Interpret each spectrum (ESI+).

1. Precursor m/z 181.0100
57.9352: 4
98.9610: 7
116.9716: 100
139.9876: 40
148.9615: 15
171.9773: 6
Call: Reads as inorganic or metal-containing ion. Estimated probability 0.80. It comes off at 710 s.

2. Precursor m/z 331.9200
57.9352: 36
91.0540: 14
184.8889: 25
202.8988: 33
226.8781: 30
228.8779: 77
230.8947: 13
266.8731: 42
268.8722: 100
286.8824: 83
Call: Reads as inorganic or metal-containing ion. Estimated probability 0.80. It comes off at 711 s.

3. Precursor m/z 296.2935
57.0703: 19 <C4H9+>
60.0448: 23 <C2H6NO+>
69.0701: 24 <C5H9+>
83.0855: 32 <C6H11+>
97.1011: 24 <C7H13+>
111.1168: 16 <C8H15+>
117.9594: 18
218.8678: 34
254.2837: 48 <C17H36N+ (C2H2O lost)>
296.2937: 100 <precursor>
Call: Best ion formula, uncertain: C19H38NO+. A better scan would help confirm this. Estimated probability 0.76. It comes off at 711 s.

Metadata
Sample origin: Mus musculus
Instrument: Q Exactive
Preparation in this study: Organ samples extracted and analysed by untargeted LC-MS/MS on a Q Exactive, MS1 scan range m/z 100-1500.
This injection: sex: female; material: blood
Title: ABX 3D Mouse Plates 22-28
